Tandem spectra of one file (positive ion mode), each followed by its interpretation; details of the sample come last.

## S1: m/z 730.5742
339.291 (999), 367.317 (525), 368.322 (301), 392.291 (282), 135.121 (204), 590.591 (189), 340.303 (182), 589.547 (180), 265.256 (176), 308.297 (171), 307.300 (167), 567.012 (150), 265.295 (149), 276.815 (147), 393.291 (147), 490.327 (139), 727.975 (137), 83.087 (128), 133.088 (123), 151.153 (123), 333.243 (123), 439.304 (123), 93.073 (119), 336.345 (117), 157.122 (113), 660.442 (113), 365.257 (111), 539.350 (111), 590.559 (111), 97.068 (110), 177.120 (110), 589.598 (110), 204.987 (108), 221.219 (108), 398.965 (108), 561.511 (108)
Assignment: C41H81NO7P+; most likely C41H80NO7P as [M+H]+. No structure assigned. RT 11.1 min.

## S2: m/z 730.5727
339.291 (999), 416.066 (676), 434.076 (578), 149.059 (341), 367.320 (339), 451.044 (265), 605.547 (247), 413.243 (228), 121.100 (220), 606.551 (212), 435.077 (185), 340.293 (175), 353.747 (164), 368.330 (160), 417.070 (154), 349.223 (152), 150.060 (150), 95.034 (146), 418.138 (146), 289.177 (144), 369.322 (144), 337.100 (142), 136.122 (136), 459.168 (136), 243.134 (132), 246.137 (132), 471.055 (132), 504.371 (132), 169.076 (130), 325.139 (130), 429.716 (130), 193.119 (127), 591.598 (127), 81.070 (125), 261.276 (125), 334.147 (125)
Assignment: C41H81NO7P+; most likely C41H77O7P as [M+NH4]+. No structure assigned. RT 6.5 min.

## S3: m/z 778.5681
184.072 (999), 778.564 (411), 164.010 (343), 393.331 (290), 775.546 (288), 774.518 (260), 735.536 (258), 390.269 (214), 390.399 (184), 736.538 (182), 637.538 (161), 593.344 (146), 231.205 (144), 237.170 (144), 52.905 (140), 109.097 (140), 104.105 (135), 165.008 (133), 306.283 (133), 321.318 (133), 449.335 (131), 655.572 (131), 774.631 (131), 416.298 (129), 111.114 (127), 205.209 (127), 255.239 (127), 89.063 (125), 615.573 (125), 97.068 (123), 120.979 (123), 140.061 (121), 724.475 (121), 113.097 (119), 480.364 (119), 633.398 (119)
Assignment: Ion formula probably C45H81NO7P+. A better scan would help confirm this. RT 9.1 min.

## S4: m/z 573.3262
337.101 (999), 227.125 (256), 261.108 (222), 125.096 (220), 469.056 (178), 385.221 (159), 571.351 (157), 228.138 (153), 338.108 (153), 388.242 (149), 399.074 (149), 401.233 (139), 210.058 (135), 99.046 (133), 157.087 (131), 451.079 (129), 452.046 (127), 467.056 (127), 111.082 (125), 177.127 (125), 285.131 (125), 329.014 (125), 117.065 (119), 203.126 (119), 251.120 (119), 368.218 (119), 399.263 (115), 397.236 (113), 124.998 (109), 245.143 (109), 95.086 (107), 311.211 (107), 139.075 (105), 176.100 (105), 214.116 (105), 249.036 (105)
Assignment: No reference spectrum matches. No formula scored well. By mass alone: 157.087 C8H13O3+, 117.065 C4H9N2O2+, 95.086 C7H11+. RT 6.4 min.

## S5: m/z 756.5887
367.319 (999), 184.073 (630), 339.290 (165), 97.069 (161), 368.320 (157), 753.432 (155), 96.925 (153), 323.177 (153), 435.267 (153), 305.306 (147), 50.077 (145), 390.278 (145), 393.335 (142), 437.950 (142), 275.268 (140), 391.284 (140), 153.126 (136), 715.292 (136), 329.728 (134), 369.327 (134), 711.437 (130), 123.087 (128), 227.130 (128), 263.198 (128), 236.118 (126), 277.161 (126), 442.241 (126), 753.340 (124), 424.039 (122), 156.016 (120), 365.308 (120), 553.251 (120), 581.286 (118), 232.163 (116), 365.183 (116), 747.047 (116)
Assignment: Ion formula probably C43H83NO7P+. RT 6.8 min.

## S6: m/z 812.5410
184.073 (999, C5H15NO4P+), 207.998 (921), 605.553 (416), 146.984 (185, C4H4O4P+), 120.966 (182), 627.533 (178, C41H71O4+), 631.575 (176), 812.542 (175, precursor), 810.602 (160), 629.531 (133), 209.002 (132), 606.569 (123), 184.110 (110, C6H19NO3P+), 810.495 (97), 548.306 (93), 144.068 (88), 631.973 (87), 50.079 (85), 274.125 (85), 265.220 (84), 617.352 (83), 104.104 (80), 419.333 (79, C30H43O+), 641.609 (79), 123.118 (76, C9H15+), 136.118 (76), 345.247 (76), 549.326 (76), 139.915 (74), 503.300 (74), 632.545 (74, C36H74NO7+), 467.258 (72, C25H40O6P+), 515.295 (72, C23H48O10P+), 634.685 (72), 183.060 (71), 231.141 (71)
Assignment: Ion formula probably C44H79NO10P+. Class: Glycerophospholipids. RT 8.1 min.

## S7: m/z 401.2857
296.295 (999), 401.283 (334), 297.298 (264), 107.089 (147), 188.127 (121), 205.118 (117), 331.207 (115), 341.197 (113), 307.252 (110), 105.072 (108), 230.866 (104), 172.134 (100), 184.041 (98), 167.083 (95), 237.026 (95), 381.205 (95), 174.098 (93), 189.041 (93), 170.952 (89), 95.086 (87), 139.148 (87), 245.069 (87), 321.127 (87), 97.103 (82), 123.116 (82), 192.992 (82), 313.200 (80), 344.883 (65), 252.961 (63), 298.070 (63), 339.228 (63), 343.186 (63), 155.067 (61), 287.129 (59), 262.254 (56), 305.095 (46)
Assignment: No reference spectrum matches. No formula scored well. By mass alone: 139.148 C10H19+, 123.116 C9H15+, 95.086 C7H11+. RT 6.7 min.

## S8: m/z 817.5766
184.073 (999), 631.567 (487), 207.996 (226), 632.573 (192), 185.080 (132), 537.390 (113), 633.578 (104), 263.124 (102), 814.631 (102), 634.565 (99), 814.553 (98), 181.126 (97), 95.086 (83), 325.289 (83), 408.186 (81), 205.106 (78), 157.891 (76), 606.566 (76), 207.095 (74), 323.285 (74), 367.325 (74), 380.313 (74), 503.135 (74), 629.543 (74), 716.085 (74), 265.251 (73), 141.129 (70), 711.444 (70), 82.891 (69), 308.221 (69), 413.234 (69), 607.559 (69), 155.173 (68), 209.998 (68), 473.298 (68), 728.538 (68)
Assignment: Likely the lipid PS 38:2 (C44H82NO10P, [M+H]+). What was isolated is the M+1 isotope of that ion. RT 8.2 min.

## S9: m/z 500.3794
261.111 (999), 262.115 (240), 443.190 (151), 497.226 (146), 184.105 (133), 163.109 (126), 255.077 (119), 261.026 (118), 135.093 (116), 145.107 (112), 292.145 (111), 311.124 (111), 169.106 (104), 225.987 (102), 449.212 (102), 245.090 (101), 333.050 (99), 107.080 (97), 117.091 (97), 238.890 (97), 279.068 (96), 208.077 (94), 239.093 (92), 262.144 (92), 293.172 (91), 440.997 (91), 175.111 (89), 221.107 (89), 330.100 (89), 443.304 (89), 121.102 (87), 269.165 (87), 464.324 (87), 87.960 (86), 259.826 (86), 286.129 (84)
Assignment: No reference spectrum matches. No formula scored well. By mass alone: 145.107 C5H13N4O+, 121.102 C9H13+, 117.091 C6H13O2+. RT 5.1 min.

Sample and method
Source: Mus musculus
MS platform: maXis
Preparation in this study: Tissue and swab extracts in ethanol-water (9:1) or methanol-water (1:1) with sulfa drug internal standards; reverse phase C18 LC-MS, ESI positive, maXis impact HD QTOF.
Run details: genotype: specific pathogen free; health: healthy; method: extraction ethanol-water (9:1); C18 positive ESI; extract: ethanol-water (9:1); sex: female
Data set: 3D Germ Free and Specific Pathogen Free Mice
